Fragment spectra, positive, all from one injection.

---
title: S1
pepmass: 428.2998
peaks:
  60.080: 605  # C3H10N+
  88.112: 1738  # C5H14N+
  100.111: 390
  102.135: 985
  133.085: 674
  209.113: 564
  271.155: 6694  # C14H23O5+ (C9H19NO lost)
  289.898: 332
  299.155: 3035
  342.966: 361
  428.302: 10000  # C23H42NO6+ precursor
-> Best ion formula, uncertain: C23H42NO6+. This scan alone may not settle the call. RT = 1.6 min

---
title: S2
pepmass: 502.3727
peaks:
  100.113: 216
  121.063: 416
  133.088: 499
  135.085: 210
  165.090: 450
  165.100: 232
  177.110: 480
  209.117: 261  # C12H17O3+
  247.193: 397
  253.072: 516
  291.231: 492
  317.033: 225
  334.060: 264
  359.204: 1245  # C18H31O7+ (C9H21N lost)
  359.222: 410
  442.160: 569
  446.196: 343
  485.345: 5996  # C27H49O7+ (NH3 lost)
  502.373: 10000  # C27H52NO7+ precursor
-> Ion C27H52NO7+, likely [M+NH4]+ of C27H48O7; structure open. Class: Benzene and substituted derivatives. RT = 1.5 min.
Ranked candidates for C27H48O7 [M+NH4]+: CCCCCCC(C)(C)c1ccc(OCCOCCOCCOCCOCCOCCO)cc1 0.13; CCCCCCCCCc1ccc(OCCOCCOCCOCCOCCOCCO)cc1 0.12; none of these 0.75

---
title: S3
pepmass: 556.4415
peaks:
  89.063: 331
  119.083: 148
  133.087: 404  # C6H13O3+
  177.107: 90
  177.118: 511
  371.229: 1786  # C16H35O9+ (C12H27N lost)
  415.280: 230
  539.425: 735
  556.442: 10000  # C28H62NO9+ precursor
-> [M+NH4]+ of C28H58O9; a weak lead is Octaethylene glycol monododecyl ether, CCCCCCCCCCCCOCCOCCOCCOCCOCCOCCOCCOCCO or something close to it. Class: Organooxygen compounds. This scan alone may not settle the call. RT = 1.8 min.
Ranked candidates for C28H58O9 [M+NH4]+: Octaethylene glycol monododecyl ether, CCCCCCCCCCCCOCCOCCOCCOCCOCCOCCOCCOCCO 0.54; CCCCCCCCCCC(C)OCCOCCOCCOCCOCCOCCOCCOCCO (in silico) 0.03; none of these 0.43

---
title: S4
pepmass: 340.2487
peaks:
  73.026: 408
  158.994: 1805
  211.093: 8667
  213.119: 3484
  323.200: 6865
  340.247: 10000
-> Best ion formula, uncertain: C19H34NO4+. This scan alone may not settle the call. RT = 1.4 min

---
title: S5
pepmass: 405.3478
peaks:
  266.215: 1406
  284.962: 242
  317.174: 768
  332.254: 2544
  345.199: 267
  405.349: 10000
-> Composition C25H45N2O2+; not identified further. This scan alone may not settle the call. RT = 1.7 min

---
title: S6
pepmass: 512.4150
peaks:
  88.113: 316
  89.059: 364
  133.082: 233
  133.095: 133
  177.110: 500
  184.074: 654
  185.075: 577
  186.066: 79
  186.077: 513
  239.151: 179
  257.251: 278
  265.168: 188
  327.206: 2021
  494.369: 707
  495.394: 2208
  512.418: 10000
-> Composition C26H58NO8+; not identified further. This scan alone may not settle the call. RT = 1.7 min

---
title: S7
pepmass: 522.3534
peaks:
  86.107: 188
  104.109: 422
  105.066: 156
  119.084: 166
  184.072: 2338  # C5H15NO4P+
  504.339: 569
  505.247: 456
  522.354: 10000  # C26H53NO7P+ precursor
-> Best ion formula, uncertain: C26H53NO7P+. This scan alone may not settle the call. RT = 1.7 min

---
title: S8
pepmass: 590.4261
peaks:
  88.115: 203
  89.060: 140
  102.128: 132
  121.065: 148  # C8H9O+
  133.088: 431
  177.110: 144
  209.119: 117  # C12H17O3+
  221.142: 161
  247.210: 424
  291.232: 878  # C19H31O2+
  426.181: 167
  447.251: 171
  447.268: 513
  530.123: 248
  555.396: 254
  573.398: 2759  # C31H57O9+ (NH3 lost)
  588.529: 262
  590.428: 10000  # C31H60NO9+ precursor
-> [M+NH4]+ of C31H56O9; a weak lead is CCCCCCCCCc1ccc(OCCOCCOCCOCCOCCOCCOCCOCCO)cc1 or something close to it. RT = 1.4 min.
Ranked candidates for C31H56O9 [M+NH4]+: CCCCCCCCCc1ccc(OCCOCCOCCOCCOCCOCCOCCOCCO)cc1 0.43; CCCCCCC(C)(C)c1ccc(OCCOCCOCCOCCOCCOCCOCCOCCO)cc1 0.11; CCCCC(CCCC)c1ccc(OCCOCCOCCOCCOCCOCCOCCOCCO)cc1 0.04; CCC(C)CCC(CC)c1ccc(OCCOCCOCCOCCOCCOCCOCCOCCO)cc1 0.04; none of these 0.38

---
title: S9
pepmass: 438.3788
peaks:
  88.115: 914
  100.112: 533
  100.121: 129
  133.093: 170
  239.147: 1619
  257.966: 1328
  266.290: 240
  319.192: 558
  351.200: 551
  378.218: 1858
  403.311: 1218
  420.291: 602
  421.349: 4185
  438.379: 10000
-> Best ion formula, uncertain: C23H52NO6+. This scan alone may not settle the call. RT = 1.9 min

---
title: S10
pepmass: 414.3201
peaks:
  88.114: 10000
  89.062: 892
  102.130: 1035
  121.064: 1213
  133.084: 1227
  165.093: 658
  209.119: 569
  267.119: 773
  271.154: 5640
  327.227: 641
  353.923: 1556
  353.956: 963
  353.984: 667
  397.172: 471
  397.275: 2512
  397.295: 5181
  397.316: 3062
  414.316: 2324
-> Best ion formula, uncertain: C23H44NO5+. The call may need more than this one scan. RT = 1.5 min

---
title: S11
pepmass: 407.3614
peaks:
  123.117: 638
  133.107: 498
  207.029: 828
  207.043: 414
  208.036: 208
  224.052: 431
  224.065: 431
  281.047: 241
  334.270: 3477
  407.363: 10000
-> Best ion formula, uncertain: C25H47N2O2+. RT = 1.4 min

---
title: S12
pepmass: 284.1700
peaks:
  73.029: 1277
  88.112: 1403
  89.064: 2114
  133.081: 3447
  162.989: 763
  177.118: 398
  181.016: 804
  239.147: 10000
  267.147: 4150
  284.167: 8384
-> Fragments with one fitting formula: 88.112 C5H14N+, 73.029 C3H5O2+. Formula: undetermined. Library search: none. RT = 1.5 min

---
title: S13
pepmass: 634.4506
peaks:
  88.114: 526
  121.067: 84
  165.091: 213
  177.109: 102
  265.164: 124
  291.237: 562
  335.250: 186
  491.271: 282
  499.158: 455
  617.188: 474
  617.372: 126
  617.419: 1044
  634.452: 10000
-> Composition C33H64NO10+; not identified further. This scan alone may not settle the call. RT = 1.4 min

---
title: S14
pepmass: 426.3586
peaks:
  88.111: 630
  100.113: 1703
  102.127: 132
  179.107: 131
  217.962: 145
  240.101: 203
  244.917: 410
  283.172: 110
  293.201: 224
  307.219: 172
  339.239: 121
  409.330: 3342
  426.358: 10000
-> Fragments with one fitting formula: 100.113 C6H14N+. Formula candidates: C25H48NO4+, score 0.82. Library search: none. RT = 1.8 min

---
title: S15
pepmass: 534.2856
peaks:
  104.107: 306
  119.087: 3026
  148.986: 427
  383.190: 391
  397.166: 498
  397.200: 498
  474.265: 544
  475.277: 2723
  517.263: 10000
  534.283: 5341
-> Losses from the precursor: NH3 to 517.263. Fragments with one fitting formula: 119.087 C9H11+. Formula: undetermined. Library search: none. RT = 1.9 min

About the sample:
Source: Homo sapiens
Method: QTOF positive mode
Treatment: one hour after acute exercise
Material: subcutaneous adipose tissue
Study: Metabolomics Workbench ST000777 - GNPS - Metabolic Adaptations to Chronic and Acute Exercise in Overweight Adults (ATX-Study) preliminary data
